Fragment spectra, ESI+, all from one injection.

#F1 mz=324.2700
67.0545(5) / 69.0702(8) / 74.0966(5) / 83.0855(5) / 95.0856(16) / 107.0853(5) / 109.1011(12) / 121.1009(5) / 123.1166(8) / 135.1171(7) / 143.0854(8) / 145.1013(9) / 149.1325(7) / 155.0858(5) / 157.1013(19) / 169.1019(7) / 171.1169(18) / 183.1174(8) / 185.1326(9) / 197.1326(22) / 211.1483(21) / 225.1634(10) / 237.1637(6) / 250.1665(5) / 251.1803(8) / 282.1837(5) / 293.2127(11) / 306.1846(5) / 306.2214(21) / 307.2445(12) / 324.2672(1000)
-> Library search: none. No formula scored well. Mass differences fit NH3 to 307.2445. By mass alone: 171.1169 C13H15+, 169.1019 C13H13+, 157.1013 C12H13+, 155.0858 C12H11+, 149.1325 C11H17+, 145.1013 C11H13+, 143.0854 C11H11+, 135.1171 C10H15+, 123.1166 C9H15+, 121.1009 C9H13+, 109.1011 C8H13+, 107.0853 C8H11+, 95.0856 C7H11+, 83.0855 C6H11+, 74.0966 C4H12N+, 69.0702 C5H9+, 67.0545 C5H7+. Retention 3.6 min.

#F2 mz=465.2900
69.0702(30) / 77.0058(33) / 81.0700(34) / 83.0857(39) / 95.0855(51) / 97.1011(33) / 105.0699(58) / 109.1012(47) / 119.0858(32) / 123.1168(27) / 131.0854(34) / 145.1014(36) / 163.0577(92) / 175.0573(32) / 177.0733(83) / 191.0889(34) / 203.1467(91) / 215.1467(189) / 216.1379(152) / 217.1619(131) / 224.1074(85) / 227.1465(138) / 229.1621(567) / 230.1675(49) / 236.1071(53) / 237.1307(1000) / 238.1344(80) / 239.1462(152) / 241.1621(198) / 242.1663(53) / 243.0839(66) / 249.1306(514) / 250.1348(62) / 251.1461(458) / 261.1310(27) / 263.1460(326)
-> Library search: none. Tentative formulas, best first: C24H41N4O3S+ (score 0.13, explains 100%). By mass alone: 105.0699 C8H9+, 95.0855 C7H11+. Retention 3.5 min.

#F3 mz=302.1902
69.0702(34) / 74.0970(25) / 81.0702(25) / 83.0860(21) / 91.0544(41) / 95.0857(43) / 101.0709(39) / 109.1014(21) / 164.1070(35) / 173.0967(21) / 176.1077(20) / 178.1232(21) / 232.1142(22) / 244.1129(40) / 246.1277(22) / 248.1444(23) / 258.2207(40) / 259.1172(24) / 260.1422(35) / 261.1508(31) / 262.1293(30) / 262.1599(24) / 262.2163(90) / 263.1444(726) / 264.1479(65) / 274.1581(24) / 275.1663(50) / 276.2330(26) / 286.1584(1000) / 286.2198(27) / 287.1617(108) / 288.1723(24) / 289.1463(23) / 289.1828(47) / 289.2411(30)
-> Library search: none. Tentative formulas, best first: C14H28N3O2S+ (score 0.20, explains 69%). Retention 3.5 min.

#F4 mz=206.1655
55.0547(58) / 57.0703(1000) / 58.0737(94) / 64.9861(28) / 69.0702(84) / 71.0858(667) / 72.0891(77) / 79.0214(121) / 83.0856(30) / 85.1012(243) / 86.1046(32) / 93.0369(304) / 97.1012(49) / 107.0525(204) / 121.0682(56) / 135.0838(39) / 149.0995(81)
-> Ion C11H25OS+, likely [M+H]+ of C11H24OS; structure open. What was isolated is the M+1 isotope of that ion. (p = 0.84). Retention 3.6 min.

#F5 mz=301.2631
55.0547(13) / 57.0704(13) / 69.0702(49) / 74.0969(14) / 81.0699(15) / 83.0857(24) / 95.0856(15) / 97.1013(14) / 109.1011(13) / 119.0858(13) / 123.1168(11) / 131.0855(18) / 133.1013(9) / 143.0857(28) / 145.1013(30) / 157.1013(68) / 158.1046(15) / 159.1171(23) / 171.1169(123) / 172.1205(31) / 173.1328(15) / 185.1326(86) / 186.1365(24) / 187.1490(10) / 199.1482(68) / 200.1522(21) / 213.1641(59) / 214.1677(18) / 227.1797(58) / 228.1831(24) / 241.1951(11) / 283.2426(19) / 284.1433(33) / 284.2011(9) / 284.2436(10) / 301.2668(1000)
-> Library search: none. Tentative formulas, best first: C20H33N2+ (score 0.19, explains 72%). By mass alone: 173.1328 C13H17+, 171.1169 C13H15+, 159.1171 C12H15+, 157.1013 C12H13+, 145.1013 C11H13+, 143.0857 C11H11+, 133.1013 C10H13+, 131.0855 C10H11+, 123.1168 C9H15+, 119.0858 C9H11+, 109.1011 C8H13+, 97.1013 C7H13+, 95.0856 C7H11+, 83.0857 C6H11+, 81.0699 C6H9+, 74.0969 C4H12N+, 69.0702 C5H9+, 57.0704 C4H9+, 55.0547 C4H7+. Retention 3.6 min.

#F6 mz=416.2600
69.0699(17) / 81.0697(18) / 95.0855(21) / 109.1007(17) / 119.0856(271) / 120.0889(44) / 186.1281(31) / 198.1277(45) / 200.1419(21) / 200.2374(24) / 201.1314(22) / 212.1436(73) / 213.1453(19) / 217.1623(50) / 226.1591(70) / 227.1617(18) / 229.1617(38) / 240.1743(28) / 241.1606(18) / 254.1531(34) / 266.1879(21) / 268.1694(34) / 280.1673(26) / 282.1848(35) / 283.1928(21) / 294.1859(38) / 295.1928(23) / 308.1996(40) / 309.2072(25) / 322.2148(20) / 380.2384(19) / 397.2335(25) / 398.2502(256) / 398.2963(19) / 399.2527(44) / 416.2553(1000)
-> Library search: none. Tentative formulas, best first: C28H34NO2+ (score 0.78, explains 74%). If C28H34NO2+: main product ions: 398.2502 C28H32NO+, 380.2384 C28H30N+, 308.1996 C21H26NO+, 294.1859 C20H24NO+, 282.1848 C19H24NO+, 268.1694 C18H22NO+, 254.1531 C17H20NO+, 240.1743 C17H22N+, 226.1591 C16H20N+, 212.1436 C15H18N+, 198.1277 C14H16N+, 186.1281 C13H16N+, 119.0856 C9H11+, 109.1007 C8H13+, 95.0855 C7H11+, 81.0697 C6H9+, 69.0699 C5H9+. Mass differences fit H2O to 398.2502. Retention 3.6 min.

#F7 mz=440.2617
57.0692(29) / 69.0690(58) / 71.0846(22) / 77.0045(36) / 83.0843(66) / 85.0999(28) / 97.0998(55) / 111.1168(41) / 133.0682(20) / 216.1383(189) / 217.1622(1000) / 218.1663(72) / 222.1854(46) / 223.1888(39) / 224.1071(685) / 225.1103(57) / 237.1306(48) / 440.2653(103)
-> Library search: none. Tentative formulas, best first: C27H38NO2S+ (score 0.14, explains 72%). By mass alone: 69.0690 C5H9+. Retention 3.6 min.

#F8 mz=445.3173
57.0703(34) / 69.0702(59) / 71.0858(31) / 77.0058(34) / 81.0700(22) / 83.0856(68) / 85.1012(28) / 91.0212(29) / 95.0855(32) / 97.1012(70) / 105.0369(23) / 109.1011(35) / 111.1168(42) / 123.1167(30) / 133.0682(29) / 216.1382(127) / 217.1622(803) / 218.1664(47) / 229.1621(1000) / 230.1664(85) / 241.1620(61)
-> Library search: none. No formula scored well. By mass alone: 97.1012 C7H13+, 83.0856 C6H11+, 69.0702 C5H9+. Retention 3.5 min.

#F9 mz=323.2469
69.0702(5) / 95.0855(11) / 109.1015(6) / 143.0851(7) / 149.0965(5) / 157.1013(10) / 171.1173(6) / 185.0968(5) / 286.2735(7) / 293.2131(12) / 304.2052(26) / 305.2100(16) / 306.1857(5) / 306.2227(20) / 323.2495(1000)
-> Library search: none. No formula scored well. By mass alone: 171.1173 C13H15+, 157.1013 C12H13+, 143.0851 C11H11+, 109.1015 C8H13+, 95.0855 C7H11+, 69.0702 C5H9+. Retention 3.5 min.

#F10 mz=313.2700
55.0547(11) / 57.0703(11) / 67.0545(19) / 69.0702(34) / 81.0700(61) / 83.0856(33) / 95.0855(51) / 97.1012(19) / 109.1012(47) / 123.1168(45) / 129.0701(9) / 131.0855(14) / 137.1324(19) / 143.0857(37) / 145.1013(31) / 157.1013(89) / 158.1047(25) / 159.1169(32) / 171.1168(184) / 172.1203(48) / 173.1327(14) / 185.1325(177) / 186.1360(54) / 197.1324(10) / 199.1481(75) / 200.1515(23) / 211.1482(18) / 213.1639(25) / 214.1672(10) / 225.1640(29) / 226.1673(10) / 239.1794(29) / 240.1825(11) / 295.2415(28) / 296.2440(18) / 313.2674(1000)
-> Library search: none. No formula scored well. Mass differences fit NH3 to 296.2440. By mass alone: 109.1012 C8H13+, 97.1012 C7H13+, 95.0855 C7H11+, 83.0856 C6H11+, 81.0700 C6H9+, 69.0702 C5H9+, 67.0545 C5H7+, 57.0703 C4H9+, 55.0547 C4H7+. Retention 3.6 min.

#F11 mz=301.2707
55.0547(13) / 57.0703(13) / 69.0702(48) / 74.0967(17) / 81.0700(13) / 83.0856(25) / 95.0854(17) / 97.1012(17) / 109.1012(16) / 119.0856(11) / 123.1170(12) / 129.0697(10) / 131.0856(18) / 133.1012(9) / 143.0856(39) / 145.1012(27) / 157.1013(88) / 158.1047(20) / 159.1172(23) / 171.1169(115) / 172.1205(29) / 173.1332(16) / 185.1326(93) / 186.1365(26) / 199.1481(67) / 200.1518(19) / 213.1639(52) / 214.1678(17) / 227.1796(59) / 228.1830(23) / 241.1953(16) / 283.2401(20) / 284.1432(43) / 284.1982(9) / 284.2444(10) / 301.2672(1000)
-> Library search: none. No formula scored well. By mass alone: 97.1012 C7H13+, 95.0854 C7H11+, 83.0856 C6H11+, 81.0700 C6H9+, 74.0967 C4H12N+, 69.0702 C5H9+, 57.0703 C4H9+, 55.0547 C4H7+. Retention 3.6 min.

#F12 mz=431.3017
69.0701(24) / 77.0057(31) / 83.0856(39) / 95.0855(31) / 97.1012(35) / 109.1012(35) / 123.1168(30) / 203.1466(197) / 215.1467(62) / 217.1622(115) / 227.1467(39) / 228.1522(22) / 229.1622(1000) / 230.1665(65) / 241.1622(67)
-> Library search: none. Tentative formulas, best first: C24H47O2S2+ (score 0.23, explains 100%). Retention 3.5 min.

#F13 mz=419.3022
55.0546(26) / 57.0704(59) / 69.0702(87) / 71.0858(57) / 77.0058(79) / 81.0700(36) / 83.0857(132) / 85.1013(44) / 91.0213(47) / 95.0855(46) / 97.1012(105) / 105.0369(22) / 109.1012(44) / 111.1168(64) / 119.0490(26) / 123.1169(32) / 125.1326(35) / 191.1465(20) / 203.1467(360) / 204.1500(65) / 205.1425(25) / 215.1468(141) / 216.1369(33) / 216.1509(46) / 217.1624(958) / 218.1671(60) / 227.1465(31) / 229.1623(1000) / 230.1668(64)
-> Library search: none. No formula scored well. By mass alone: 111.1168 C8H15+, 97.1012 C7H13+, 83.0857 C6H11+, 71.0858 C5H11+, 69.0702 C5H9+, 57.0704 C4H9+. Retention 3.5 min.

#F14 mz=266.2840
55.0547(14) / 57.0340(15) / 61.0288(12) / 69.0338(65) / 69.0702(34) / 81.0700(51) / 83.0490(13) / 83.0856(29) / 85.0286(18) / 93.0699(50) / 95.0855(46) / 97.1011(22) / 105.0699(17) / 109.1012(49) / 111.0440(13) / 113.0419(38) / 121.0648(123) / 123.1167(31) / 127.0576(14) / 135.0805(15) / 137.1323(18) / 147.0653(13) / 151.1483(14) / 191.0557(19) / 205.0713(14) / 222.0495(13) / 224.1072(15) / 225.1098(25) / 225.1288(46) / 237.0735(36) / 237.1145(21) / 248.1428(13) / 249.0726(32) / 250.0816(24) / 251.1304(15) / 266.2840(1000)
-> Best ion formula, uncertain: C18H36N+. Retention 3.5 min.

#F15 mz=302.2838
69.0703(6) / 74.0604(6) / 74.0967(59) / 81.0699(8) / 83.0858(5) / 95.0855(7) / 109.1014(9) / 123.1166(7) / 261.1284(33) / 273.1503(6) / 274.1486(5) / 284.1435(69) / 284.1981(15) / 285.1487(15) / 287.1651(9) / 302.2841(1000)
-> Best ion formula, uncertain: C21H36N+. This ion alone may not settle the call. Retention 3.5 min.

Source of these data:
Source given for the study: environmental samples
MS platform: Q Exactive
Study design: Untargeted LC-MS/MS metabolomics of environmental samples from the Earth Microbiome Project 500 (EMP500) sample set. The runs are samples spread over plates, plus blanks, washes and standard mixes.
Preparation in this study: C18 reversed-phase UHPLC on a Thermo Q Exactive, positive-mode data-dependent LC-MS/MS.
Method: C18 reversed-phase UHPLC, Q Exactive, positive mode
Project: EMP 500 Metabolomics
